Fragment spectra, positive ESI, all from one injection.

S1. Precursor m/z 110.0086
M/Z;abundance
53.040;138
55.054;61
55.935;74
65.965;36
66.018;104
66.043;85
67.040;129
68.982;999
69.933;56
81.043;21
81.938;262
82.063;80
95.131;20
Likely inorganic or metal-containing ion. Confidence 0.80.

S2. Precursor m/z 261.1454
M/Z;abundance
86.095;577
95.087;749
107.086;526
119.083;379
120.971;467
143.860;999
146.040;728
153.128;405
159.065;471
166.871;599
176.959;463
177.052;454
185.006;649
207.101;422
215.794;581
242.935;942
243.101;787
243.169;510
By mass alone: 153.128 C10H17O+, 107.086 C8H11+, 86.095 C5H12N+. Commonly read as 86.095 (leucine or isoleucine immonium), though other structures fit. Formula: undetermined. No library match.

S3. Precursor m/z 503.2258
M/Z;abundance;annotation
45.034;18;
137.095;35;C9H13O+
139.073;18;
149.092;22;
165.050;15;
199.020;113;C6H8NaO6+
210.151;20;
255.213;14;
273.094;15;
273.221;22;
287.834;15;
317.099;20;
327.192;686;C19H28NaO3+
328.199;75;C19H29NaO3+•
398.830;14;
409.095;21;
485.061;17;
503.224;999;C25H36NaO9+ (precursor)
C25H36NaO9+; most likely C25H36O9 as [M+Na]+. No structure assigned. Confidence 0.86.
Possible structures for C25H36O9 [M+Na]+ (probability): 11-Oxo-androsterone glucuronide, CC12CC(=O)C3C(CCC4CC(OC5OC(C(=O)O)C(O)C(O)C5O)CCC43C)C1CCC2=O: 21% | none of these: 79%

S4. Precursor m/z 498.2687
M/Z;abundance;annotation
81.070;234;C6H9+
95.012;94;C5H3O2+
131.085;62;C10H11+
141.018;284;C6H5O4+
148.076;374;
149.078;71;
177.038;87;C6H9O6+
197.131;62;C15H17+
213.160;107;
231.173;123;C16H23O+
251.177;342;C19H23+
269.189;858;C19H25O+
287.198;820;C19H27O2+
305.211;60;C19H29O3+
333.144;999;
334.145;110;
345.143;114;C15H23NO8+•
480.212;272;
Tentative composition C25H40NO9+. Confidence 0.73.

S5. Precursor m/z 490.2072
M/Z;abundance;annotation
44.051;23;
69.071;40;
70.065;20;
84.080;27;
86.096;100;C5H12N+
112.076;449;C6H10NO+
141.019;23;
164.109;34;
169.064;26;
187.072;23;
197.059;40;C13H9O2+
201.091;40;C13H13O2+
229.084;879;C14H13O3+
230.088;70;
281.227;25;
314.174;999;C19H24NO3+
315.177;73;
490.201;26;C25H32NO9+ (precursor)
C25H32NO9+; most likely C25H31NO9 as [M+H]+. No structure assigned. Class: Organooxygen compounds. Confidence 0.87.
Possible structures for C25H31NO9 [M+H]+ (probability): COc1cc(C=CC=CC=CC(=O)N2CCCCC2)ccc1OC1OC(C(=O)O)C(O)C(O)C1O (in silico): 15% | none of these: 85%

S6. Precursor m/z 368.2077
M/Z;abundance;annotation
55.055;646;C4H7+
98.098;185;
101.057;153;
102.056;461;C4H8NO2+
107.086;158;C8H11+
125.082;616;C5H9N4+
162.052;170;C7H6N4O+•
174.054;357;C10H8NO2+
187.049;430;C10H7N2O2+
187.085;187;
199.047;218;C9H5N5O+•
200.069;383;
228.102;156;C14H14NO2+
241.095;898;
243.111;255;
258.121;711;
286.127;999;C14H16N5O2+
368.207;891;C20H26N5O2+ (precursor)
[M+H]+ of C20H25N5O2, probably 3,4-Dehydro Cilostazol, O=c1ccc2cc(OCCCCc3nnnn3C3CCCCC3)ccc2[nH]1. Confidence 0.82.
Possible structures for C20H25N5O2 [M+H]+ (probability): 3,4-Dehydro Cilostazol, O=c1ccc2cc(OCCCCc3nnnn3C3CCCCC3)ccc2[nH]1: 82% | none of these: 18%

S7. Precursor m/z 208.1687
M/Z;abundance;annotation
43.055;751;C3H7+
55.055;521;C4H7+
56.051;239;
57.069;212;C4H9+
58.066;167;C3H8N+
67.054;620;C5H7+
71.086;278;C5H11+
79.055;589;C6H7+
81.035;183;
81.070;792;C6H9+
82.065;181;C5H8N+
84.080;165;C5H10N+
93.069;999;C7H9+
95.085;559;C7H11+
96.081;245;C6H10N+
110.097;174;C7H12N+
124.111;212;C8H14N+
138.126;246;
Tentative composition C13H22NO+. The call may need more than this one scan. Confidence 0.80.

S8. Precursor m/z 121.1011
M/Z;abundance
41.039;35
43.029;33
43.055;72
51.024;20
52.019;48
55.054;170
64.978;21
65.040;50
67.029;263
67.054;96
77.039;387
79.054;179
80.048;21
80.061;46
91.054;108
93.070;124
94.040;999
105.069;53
Composition C9H13+; not identified further.

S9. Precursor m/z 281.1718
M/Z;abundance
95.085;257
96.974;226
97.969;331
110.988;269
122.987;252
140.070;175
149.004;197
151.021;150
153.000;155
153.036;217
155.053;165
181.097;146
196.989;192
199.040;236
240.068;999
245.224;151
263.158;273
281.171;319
Tentative composition C14H26NaO4+. The call may need more than this one scan. Much of the strong signal is not assigned to this ion.

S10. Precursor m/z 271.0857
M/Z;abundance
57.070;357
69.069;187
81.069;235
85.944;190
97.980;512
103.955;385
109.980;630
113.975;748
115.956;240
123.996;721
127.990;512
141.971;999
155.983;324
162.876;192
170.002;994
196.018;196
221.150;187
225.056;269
Reads as iron adduct ion (FeC11H21NO3+). A better scan would help confirm this. Confidence 0.86.

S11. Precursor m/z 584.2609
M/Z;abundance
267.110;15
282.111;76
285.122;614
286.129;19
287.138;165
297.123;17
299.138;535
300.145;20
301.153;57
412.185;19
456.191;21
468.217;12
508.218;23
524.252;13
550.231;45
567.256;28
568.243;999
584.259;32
Tentative composition C33H35N4O6+. What was isolated is the M+1 isotope of that ion. Confidence 0.66.

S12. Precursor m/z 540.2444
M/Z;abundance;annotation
57.034;29;
179.106;53;C11H15O2+
223.106;26;
243.134;82;
273.109;53;
283.167;999;C19H23O2+
284.171;117;
285.183;41;C19H25O2+
301.179;96;C19H25O3+
319.184;51;
329.173;154;C20H25O4+
330.177;53;
347.184;838;C20H27O5+
348.184;90;
364.246;25;
441.181;21;
459.200;392;C25H31O8+
460.202;35;
Tentative composition C26H38NO11+. Confidence 0.70.

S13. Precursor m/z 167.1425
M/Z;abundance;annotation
41.039;235;C3H5+
43.019;332;C2H3O+
43.056;241;
55.019;178;
55.055;999;C4H7+
57.035;295;
67.054;355;C5H7+
69.069;654;C5H9+
79.054;250;C6H7+
81.069;831;C6H9+
83.085;554;C6H11+
93.070;379;C7H9+
95.087;156;
97.027;158;
109.101;152;C8H13+
111.080;174;C7H11O+
152.060;322;
165.069;242;
C11H19O+; most likely C11H18O as [M+H]+. No structure assigned. A better scan would help confirm this. Confidence 0.85.
Possible structures for C11H18O [M+H]+ (probability): 3-methyl-6-prop-1-en-2-ylcycloheptan-1-one, C=C(C)C1CCC(C)CC(=O)C1: 5% | 4,8-dimethylnona-3,7-dienal, CC(C)=CCCC(C)=CCC=O: 4% | 2-ethenyl-2,6-dimethylhept-5-enal, C=CC(C)(C=O)CCC=C(C)C: 4% | none of these: 87%

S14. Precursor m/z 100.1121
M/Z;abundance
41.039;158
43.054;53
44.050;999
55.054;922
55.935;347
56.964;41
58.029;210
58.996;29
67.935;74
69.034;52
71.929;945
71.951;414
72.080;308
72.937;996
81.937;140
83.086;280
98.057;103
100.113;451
C6H14N+; most likely C6H13N as [M+H]+. No structure assigned.

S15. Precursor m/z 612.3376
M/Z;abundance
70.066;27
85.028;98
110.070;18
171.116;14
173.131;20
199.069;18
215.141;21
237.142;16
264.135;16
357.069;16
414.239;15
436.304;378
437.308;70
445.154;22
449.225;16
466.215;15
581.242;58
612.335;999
Precursor loses C6H8O6 to 436.304. By mass alone: 85.028 C4H5O2+, 70.066 C4H8N+. Formula: undetermined. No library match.

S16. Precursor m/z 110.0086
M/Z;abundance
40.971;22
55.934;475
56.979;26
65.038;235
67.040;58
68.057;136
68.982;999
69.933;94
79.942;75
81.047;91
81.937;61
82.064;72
Likely inorganic or metal-containing ion. Confidence 0.80.

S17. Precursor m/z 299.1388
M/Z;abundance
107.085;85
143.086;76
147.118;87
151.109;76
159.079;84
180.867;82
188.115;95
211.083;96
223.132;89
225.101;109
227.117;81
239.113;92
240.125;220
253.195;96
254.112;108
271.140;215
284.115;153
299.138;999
Tentative composition C17H19N2O3+.

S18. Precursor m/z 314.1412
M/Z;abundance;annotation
85.028;85;C4H5O2+
138.054;476;C7H8NO2+
139.063;340;C7H9NO2+•
140.052;350;C7H10NS+
141.055;84;
152.070;99;C8H10NO2+
165.871;71;
172.042;326;C7H10NO2S+
184.043;367;C8H10NO2S+
204.134;67;
227.117;67;
239.133;69;
247.115;74;
250.125;435;C14H20NOS+
267.141;69;
268.135;999;C14H22NO2S+
296.129;894;C15H22NO3S+
314.141;830;C15H24NO4S+ (precursor)
Tentative composition C15H24NO4S+. Confidence 0.70.

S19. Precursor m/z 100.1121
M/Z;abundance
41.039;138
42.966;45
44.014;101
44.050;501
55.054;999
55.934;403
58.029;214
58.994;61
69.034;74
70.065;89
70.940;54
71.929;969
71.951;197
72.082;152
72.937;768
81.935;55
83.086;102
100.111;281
C6H14N+; most likely C6H13N as [M+H]+. No structure assigned. Much of the strong signal is not assigned to this ion.

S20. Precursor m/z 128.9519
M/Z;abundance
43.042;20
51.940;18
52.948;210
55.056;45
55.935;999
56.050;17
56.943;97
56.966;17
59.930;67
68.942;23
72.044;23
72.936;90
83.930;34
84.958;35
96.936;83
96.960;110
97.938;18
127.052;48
Likely inorganic or metal-containing ion. Confidence 0.80.

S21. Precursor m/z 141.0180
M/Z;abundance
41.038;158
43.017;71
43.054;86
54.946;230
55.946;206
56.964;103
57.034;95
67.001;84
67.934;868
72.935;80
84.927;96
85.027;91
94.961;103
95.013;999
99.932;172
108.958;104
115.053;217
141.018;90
C6H5O4+; most likely C6H4O4 as [M+H]+. No structure assigned. Much of the strong signal is not assigned to this ion.

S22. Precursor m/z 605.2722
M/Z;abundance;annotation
100.111;85;C6H14N+
179.081;97;C9H11N2O2+
192.079;218;C14H10N+
193.063;149;
195.146;166;C9H17N5+•
207.087;160;
249.098;84;
261.102;190;C17H13N2O+
321.116;87;
365.111;188;
372.213;103;C17H30N3O6+
383.122;349;
386.220;855;
387.222;146;
429.242;159;
559.260;113;
577.264;999;
578.265;163;
C31H37N6O7+; most likely C31H36N6O7 as [M+H]+. No structure assigned. Class: Benzene and substituted derivatives. Confidence 0.74.
Possible structures for C31H36N6O7 [M+H]+ (probability): CCCCC1=NC2(CCCC2)C(=O)N1Cc1ccc(-c2ccccc2-c2nnn(C3OC(C(=O)O)C(O)C(O)C3O)n2)cc1: 43% | CCCCC1=NC2(CCCC2)C(=O)N1Cc1ccc(-c2ccccc2-c2nnnn2C2OC(C(=O)O)C(O)C(O)C2O)cc1: 5% | O=C(O)C1OC(n2nnc(-c3ccccc3-c3ccc(CN4C(=O)C5(CCCC5)N=C4CCCCO)cc3)n2)C(O)CC1O (in silico): 4% | none of these: 48%

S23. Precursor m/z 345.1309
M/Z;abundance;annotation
69.034;184;C4H5O+
78.950;96;
95.047;85;C4H8NaO+
97.061;93;C4H10NaO+
112.099;142;
123.078;174;C6H12NaO+
144.080;308;
155.104;145;C7H16NaO2+
159.043;105;
163.953;86;
173.042;140;C5H10NaO5+
197.050;91;
197.114;999;C9H18NaO3+
202.096;162;C11H15NaO2+•
229.058;109;
264.938;118;
272.078;90;
345.130;544;C17H22NaO6+ (precursor)
Tentative composition C17H22NaO6+. Confidence 0.55.
Possible structures for C17H22O6 [M+Na]+ (probability): 2-(7-carboxy-4-methylheptoxy)carbonylbenzoic acid, CC(CCCOC(=O)c1ccccc1C(=O)O)CCCC(=O)O: 32% | none of these: 68%

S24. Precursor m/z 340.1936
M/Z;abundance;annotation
60.081;122;C3H10N+
67.055;11;
69.069;11;
81.070;31;
85.028;692;C4H5O2+
95.085;40;
119.086;10;
137.131;36;
144.101;32;
161.131;18;
179.142;16;
203.142;12;
219.173;999;C15H23O+
220.176;31;
281.173;19;
C18H30NO3S+; most likely C18H29NO3S as [M+H]+. No structure assigned. Confidence 0.71.
Possible structures for C18H29NO3S [M+H]+ (probability): CC(C)(C)c1cc(CNC(CS)C(=O)O)cc(C(C)(C)C)c1O (in silico): 9% | CC(C)(C)c1cc(CSCC(N)C(=O)O)cc(C(C)(C)C)c1O (in silico): 7% | none of these: 84%

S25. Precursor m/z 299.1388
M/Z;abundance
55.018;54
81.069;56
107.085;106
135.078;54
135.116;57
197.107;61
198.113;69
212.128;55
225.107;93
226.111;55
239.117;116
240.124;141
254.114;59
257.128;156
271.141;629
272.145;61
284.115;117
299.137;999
C17H19N2O3+; most likely C17H18N2O3 as [M+H]+. No structure assigned.

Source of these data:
Organism: Homo sapiens
Mass spectrometer: 6545 Q-TOF LC/MS
Study: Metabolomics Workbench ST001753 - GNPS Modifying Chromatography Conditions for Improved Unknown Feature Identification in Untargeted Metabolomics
